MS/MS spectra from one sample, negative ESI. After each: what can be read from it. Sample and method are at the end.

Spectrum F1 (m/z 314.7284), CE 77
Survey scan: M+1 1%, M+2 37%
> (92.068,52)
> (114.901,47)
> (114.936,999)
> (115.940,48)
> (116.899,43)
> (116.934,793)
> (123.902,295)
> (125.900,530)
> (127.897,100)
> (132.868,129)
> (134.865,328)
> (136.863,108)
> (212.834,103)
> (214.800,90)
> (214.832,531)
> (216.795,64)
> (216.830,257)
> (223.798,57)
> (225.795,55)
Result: Reads as inorganic or metal-containing ion. RT 1767 s.

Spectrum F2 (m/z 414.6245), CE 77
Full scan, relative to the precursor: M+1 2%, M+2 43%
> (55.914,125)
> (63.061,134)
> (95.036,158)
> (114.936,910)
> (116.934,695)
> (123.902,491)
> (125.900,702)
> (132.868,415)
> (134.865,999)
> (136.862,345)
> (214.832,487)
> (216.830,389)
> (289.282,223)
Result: Reads as inorganic or metal-containing ion. RT 1772 s.

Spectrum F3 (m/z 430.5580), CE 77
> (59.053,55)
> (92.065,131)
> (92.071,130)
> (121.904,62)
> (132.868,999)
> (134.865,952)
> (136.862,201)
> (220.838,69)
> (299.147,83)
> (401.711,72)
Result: Reads as inorganic or metal-containing ion. RT 1768 s.

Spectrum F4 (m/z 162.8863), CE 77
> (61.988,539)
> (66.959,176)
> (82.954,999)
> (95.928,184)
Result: Reads as inorganic or metal-containing ion. RT 1773 s.

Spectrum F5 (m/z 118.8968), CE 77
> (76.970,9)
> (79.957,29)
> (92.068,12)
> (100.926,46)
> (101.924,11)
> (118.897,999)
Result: Reads as inorganic or metal-containing ion. RT 1769 s.

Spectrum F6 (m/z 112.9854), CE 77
> (68.996,999) CF3- (loss of CO2)
Result: [M-H]- of C2HF3O2; best candidate, uncertain: Trifluoroacetic acid, O=C(O)C(F)(F)F. RT 1773 s.
Chance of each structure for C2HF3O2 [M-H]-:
- Trifluoroacetic acid, O=C(O)C(F)(F)F 0.60
- 2,2-difluoro-2-hydroxyacetyl fluoride, O=C(F)C(O)(F)F 0.07
- 3,3,4-trifluorodioxetane, FC1OOC1(F)F 0.04
- none of these 0.29

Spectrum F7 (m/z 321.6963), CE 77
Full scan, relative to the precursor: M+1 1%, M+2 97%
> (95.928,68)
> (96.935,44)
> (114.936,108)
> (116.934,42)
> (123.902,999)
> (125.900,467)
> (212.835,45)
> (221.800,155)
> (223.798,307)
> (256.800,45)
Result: Reads as inorganic or metal-containing ion. RT 1775 s.

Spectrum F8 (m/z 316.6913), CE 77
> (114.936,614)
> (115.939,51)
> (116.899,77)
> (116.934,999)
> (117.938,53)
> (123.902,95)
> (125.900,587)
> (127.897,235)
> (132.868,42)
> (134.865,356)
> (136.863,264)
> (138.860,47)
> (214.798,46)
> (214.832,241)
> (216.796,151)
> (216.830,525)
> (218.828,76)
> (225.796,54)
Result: Reads as inorganic or metal-containing ion. The spectrum may be mixed. RT 1775 s.

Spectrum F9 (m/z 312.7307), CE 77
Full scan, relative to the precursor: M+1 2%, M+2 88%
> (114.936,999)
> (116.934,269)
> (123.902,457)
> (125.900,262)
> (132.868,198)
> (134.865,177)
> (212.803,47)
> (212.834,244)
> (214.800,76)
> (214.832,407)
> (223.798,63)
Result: Reads as inorganic or metal-containing ion. RT 1771 s.

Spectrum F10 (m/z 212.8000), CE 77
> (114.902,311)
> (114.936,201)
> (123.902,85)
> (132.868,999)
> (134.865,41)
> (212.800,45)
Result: Reads as inorganic or metal-containing ion. RT 1770 s.

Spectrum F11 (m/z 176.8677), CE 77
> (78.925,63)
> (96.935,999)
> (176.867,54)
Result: Reads as inorganic or metal-containing ion. RT 1770 s.

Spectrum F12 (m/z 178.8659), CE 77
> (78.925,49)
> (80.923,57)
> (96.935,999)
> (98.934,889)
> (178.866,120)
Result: Reads as inorganic or metal-containing ion. RT 1770 s.

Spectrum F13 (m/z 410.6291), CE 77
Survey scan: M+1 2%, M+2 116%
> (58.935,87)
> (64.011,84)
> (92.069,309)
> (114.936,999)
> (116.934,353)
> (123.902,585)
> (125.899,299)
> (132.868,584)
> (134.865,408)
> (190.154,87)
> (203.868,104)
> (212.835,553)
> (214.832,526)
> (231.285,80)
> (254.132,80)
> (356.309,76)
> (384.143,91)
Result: Reads as inorganic or metal-containing ion. RT 1768 s.

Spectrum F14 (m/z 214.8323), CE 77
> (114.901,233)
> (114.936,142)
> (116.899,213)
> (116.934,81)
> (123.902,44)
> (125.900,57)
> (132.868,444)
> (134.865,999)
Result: Reads as inorganic or metal-containing ion. The spectrum may be mixed. RT 1774 s.

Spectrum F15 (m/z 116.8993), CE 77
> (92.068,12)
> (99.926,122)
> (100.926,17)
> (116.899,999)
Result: Reads as inorganic or metal-containing ion. RT 1765 s.

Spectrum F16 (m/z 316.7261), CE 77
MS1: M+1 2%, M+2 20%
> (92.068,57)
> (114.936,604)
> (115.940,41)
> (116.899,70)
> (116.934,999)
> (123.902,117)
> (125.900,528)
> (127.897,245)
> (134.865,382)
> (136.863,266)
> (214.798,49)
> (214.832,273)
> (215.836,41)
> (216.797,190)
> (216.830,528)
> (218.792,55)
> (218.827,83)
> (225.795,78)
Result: Reads as inorganic or metal-containing ion. RT 1771 s.

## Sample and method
Instrument: Thermo Q Exactive Orbitrap
Method: MS/MS negative mode
Run type: pooled QC
Sample metadata: chromatography: HILIC; SeQuant ZIC-pHILIC (150 x 4.2 mm, 5 um); material: Cultured cells
Project: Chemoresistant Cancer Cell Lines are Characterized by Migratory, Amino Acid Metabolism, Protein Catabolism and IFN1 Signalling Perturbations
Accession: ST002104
